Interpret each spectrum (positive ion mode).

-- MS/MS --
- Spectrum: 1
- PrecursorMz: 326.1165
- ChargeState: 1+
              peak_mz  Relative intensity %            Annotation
               57.004                     8
               58.903                    26
               85.120                     4
               88.079                     6
              117.030                     4           C3H5N2O3+
              121.121                     7
              242.047                   100         C10H12NO4S+
              266.170                     5
              267.958                     4
              283.984                     4
Tentative composition C14H20N3O4S+. (p = 0.57). Eluted at 3126 s.

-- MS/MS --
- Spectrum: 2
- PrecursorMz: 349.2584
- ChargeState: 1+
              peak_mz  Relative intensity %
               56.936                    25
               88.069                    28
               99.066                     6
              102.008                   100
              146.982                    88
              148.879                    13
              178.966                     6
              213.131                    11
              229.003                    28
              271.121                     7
Tentative composition C18H37O6+. This ion alone may not settle the call. Much of the strong signal is not assigned to this ion. Eluted at 3127 s.

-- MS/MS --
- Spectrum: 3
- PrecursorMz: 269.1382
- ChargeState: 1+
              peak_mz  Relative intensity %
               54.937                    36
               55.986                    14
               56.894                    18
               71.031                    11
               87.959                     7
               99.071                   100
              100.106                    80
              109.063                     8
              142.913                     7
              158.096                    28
No formula scored well. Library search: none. Eluted at 3127 s.

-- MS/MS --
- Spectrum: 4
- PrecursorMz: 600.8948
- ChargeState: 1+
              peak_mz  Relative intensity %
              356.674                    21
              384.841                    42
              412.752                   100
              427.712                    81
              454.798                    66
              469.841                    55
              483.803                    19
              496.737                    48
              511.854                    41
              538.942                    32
Reads as inorganic or metal-containing ion. (p = 0.65). Eluted at 3130 s.

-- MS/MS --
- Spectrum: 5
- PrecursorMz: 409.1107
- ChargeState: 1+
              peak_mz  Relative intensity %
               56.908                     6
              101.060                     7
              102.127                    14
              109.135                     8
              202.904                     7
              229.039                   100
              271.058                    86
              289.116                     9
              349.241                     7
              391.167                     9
No formula scored well. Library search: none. Eluted at 3132 s.

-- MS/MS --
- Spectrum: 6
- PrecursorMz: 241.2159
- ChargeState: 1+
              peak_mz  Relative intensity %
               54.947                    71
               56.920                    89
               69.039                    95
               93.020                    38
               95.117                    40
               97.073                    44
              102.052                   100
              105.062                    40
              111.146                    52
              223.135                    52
No formula scored well. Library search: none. Eluted at 3134 s.

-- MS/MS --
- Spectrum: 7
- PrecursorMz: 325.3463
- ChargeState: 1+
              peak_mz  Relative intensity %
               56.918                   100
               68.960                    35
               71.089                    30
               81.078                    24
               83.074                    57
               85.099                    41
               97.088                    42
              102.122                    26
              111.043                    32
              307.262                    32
No formula scored well. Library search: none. Eluted at 3135 s.

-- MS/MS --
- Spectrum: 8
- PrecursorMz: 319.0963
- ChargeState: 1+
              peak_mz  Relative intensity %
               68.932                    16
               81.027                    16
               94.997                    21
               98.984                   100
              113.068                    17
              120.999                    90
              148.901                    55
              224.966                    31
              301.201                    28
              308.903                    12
No formula scored well. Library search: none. Eluted at 3136 s.

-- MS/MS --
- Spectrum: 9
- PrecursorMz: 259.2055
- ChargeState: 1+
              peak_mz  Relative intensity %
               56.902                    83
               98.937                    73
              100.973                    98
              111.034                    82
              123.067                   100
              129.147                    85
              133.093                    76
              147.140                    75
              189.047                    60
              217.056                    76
No formula scored well. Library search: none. Eluted at 3136 s.

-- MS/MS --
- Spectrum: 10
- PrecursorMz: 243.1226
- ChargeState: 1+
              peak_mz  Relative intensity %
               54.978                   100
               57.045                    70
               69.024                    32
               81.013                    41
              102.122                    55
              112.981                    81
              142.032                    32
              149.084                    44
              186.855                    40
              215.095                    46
Tentative composition C12H19O5+. This ion alone may not settle the call. Much of the strong signal is not assigned to this ion. Eluted at 3137 s.

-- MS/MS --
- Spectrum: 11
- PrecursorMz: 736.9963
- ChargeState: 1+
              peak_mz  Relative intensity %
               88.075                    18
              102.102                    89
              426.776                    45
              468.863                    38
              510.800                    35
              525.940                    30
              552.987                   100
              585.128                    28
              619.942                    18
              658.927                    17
No formula scored well. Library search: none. Eluted at 3137 s.

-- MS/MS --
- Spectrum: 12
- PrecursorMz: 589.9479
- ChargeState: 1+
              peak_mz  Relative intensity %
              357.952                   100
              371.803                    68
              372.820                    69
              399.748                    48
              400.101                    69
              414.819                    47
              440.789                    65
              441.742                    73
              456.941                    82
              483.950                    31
Reads as inorganic or metal-containing ion. (p = 0.65). Eluted at 3138 s.

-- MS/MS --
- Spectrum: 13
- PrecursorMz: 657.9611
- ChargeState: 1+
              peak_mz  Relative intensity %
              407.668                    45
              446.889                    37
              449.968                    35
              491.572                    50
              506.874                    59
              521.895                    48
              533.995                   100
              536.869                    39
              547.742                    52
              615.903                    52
Reads as inorganic or metal-containing ion. (p = 0.65). Eluted at 3138 s.

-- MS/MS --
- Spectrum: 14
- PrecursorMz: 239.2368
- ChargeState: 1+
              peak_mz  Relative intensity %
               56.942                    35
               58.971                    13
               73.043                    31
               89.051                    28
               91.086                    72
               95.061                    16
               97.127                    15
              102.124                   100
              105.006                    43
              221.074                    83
No formula scored well. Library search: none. Eluted at 3139 s.

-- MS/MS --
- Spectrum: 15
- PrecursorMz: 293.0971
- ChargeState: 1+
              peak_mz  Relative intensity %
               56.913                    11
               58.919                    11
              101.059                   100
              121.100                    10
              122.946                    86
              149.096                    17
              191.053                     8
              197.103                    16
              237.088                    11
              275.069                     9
No formula scored well. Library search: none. Eluted at 3141 s.

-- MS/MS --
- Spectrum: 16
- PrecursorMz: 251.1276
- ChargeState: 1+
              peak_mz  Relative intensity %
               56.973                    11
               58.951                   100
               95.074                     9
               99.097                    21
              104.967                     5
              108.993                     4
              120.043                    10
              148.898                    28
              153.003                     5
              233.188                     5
Tentative composition C14H19O4+. This ion alone may not settle the call. Much of the strong signal is not assigned to this ion. Eluted at 3143 s.

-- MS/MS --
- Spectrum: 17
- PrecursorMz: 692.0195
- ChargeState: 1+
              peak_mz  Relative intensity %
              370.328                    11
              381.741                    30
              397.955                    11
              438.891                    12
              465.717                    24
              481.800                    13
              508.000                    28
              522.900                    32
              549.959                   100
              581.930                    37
Reads as inorganic or metal-containing ion. (p = 0.65). Eluted at 3144 s.

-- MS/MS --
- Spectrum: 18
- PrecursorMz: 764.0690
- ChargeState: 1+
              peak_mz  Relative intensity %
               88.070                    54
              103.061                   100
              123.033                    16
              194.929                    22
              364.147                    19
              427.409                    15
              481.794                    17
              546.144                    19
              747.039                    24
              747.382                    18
Mass differences fit NH3 to 747.039. No formula scored well. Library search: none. Eluted at 3146 s.

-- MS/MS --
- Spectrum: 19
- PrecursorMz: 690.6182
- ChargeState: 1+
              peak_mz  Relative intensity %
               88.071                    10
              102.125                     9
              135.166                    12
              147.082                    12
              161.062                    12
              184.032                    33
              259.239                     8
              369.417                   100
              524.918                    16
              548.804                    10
Tentative composition C47H80NO2+. Much of the strong signal is not assigned to this ion. Eluted at 3147 s.

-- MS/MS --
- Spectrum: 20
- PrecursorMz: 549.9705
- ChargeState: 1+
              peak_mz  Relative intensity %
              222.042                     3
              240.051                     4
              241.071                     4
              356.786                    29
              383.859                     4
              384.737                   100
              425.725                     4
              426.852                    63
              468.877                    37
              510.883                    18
Reads as inorganic or metal-containing ion. (p = 0.65). Eluted at 3147 s.

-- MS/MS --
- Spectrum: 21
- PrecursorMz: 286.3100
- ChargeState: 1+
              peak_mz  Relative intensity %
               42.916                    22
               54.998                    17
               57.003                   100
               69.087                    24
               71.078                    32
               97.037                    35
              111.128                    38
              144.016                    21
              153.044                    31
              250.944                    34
No formula scored well. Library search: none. Eluted at 3148 s.

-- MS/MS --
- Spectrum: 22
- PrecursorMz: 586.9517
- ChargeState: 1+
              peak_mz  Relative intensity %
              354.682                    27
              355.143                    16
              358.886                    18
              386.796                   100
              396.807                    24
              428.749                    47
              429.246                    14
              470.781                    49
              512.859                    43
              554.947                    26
Reads as inorganic or metal-containing ion. (p = 0.65). Eluted at 3149 s.

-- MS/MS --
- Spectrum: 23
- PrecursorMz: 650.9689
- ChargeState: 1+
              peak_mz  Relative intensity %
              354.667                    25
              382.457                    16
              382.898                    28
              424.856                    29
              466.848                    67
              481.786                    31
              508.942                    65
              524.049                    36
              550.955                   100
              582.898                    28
Reads as inorganic or metal-containing ion. (p = 0.65). Eluted at 3150 s.

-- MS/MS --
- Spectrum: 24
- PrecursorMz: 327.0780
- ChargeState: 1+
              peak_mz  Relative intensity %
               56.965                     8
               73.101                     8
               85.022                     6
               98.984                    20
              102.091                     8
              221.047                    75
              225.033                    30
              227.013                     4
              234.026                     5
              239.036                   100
No formula scored well. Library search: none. Eluted at 3151 s.

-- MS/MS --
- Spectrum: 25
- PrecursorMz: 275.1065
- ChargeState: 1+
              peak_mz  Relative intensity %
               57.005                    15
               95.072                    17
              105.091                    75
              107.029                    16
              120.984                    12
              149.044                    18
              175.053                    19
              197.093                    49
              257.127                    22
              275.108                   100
No formula scored well. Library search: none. Eluted at 3151 s.

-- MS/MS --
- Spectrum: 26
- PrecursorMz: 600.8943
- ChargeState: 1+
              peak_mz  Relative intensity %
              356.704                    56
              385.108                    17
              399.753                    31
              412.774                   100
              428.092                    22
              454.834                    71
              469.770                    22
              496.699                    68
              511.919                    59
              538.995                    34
Reads as inorganic or metal-containing ion. (p = 0.65). Eluted at 3155 s.

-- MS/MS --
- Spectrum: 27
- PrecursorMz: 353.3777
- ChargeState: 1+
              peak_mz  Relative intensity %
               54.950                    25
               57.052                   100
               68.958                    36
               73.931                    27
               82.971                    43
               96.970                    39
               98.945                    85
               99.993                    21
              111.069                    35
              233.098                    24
No formula scored well. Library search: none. Eluted at 3157 s.

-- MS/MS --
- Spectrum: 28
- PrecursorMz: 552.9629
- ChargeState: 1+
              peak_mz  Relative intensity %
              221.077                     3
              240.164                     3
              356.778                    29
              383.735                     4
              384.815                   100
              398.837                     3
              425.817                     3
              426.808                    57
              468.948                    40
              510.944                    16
Reads as inorganic or metal-containing ion. (p = 0.65). Eluted at 3159 s.

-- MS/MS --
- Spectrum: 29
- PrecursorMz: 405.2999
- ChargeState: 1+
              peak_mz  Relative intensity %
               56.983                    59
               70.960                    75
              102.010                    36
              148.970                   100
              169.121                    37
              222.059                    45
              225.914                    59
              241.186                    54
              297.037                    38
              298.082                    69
Tentative composition C25H41O4+. Much of the strong signal is not assigned to this ion. Eluted at 3161 s.

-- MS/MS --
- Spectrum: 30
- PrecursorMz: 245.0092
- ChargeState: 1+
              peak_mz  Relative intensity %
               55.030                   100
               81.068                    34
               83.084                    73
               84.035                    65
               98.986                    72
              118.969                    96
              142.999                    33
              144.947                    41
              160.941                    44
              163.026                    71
No formula scored well. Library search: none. Eluted at 3165 s.

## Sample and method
Organism: Homo sapiens
Acquired on: Orbitrap Eclipse
Study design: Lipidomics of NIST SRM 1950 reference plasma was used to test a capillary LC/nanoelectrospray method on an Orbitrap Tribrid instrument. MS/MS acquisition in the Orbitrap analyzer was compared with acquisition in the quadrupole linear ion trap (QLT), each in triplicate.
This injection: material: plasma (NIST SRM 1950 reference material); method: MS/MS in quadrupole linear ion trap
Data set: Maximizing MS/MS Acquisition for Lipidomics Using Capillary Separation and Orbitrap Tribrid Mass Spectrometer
